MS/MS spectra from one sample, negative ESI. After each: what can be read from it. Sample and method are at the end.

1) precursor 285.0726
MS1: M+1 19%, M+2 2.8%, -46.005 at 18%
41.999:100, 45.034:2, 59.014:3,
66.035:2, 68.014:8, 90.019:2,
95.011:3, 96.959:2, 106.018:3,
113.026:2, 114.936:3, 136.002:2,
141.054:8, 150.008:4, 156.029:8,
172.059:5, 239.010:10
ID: Low-mass fragments fit 68.014 C3H2NO-. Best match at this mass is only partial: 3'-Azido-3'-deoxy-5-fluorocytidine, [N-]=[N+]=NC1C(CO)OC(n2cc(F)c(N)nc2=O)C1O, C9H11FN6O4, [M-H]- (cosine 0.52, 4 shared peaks). RT = 0.8 min Energy setting: 30.

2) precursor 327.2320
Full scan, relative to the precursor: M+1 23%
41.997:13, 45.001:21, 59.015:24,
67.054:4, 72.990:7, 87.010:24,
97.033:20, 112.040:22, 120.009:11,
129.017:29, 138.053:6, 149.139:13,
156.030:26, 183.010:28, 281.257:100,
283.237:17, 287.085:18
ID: Best ion formula, uncertain: C22H31O2-. This scan alone may not settle the call. RT = 0.8 min Energy setting: 30.

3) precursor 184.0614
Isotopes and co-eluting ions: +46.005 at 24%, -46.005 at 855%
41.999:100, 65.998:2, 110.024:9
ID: Best ion formula, uncertain: C8H10NO4-. This ion alone may not settle the call. RT = 0.8 min Energy setting: 30.
Peak formulas, by exact mass: 110.024 = C5H4NO2- (C3H6O2 lost); 41.999 = CNO-

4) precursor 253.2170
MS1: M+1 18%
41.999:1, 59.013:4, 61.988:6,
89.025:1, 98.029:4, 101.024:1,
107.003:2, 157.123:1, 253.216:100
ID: Best ion formula, uncertain: C16H29O2-. This scan alone may not settle the call. RT = 0.8 min Energy setting: 30.

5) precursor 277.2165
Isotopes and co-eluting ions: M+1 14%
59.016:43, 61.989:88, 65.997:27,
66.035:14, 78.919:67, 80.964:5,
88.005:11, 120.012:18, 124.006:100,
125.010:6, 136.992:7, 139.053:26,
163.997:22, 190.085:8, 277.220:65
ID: Composition C18H29O2-; not identified further. This scan alone may not settle the call. Some main peaks are unassigned, so the spectrum may be mixed. RT = 0.8 min Energy setting: 30.

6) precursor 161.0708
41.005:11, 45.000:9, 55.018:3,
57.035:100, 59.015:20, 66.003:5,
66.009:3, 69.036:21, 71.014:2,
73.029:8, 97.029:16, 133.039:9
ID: C9H9N2O-; most likely C9H10N2O as [M-H]-. No structure assigned. This scan alone may not settle the call. The spectrum may be mixed. RT = 0.8 min Energy setting: 30.
Peak formulas, by exact mass: 133.039 = C7H5N2O- (C2H4 lost); 69.036 = C4H5O- (C5H4N2 lost); 57.035 = C3H5O-; 41.005 = C2HO-

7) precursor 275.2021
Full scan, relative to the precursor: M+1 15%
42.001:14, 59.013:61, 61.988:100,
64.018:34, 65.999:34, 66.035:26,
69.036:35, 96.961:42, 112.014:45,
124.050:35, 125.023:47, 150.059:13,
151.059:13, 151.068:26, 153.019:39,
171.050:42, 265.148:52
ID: Best ion formula, uncertain: C18H27O2-. This scan alone may not settle the call. Some main peaks are unassigned, so the spectrum may be mixed. RT = 0.8 min Energy setting: 30.

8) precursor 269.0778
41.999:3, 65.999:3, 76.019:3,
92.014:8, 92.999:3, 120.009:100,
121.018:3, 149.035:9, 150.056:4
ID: Best ion formula, uncertain: C11H13N2O6-. This ion alone may not settle the call. RT = 0.8 min Energy setting: 30.
Peak formulas, by exact mass: 150.056 = C8H8NO2-; 149.035 = C7H5N2O2-

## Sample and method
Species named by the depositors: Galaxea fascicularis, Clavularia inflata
Instrument: ABI Sciex 6600 TripleTOF
Preparation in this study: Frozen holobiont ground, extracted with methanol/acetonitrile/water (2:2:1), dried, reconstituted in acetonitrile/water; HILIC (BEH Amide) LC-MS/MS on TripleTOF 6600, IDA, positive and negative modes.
Run details: method: HILIC, negative mode; treatment: control (27 °C); time: 72 h; material: whole coral holobiont
Data set: Lineage-Specific Thermal Tolerance Mechanisms in Stony and Soft Corals: Insights from Photophysiology and Metabolomics
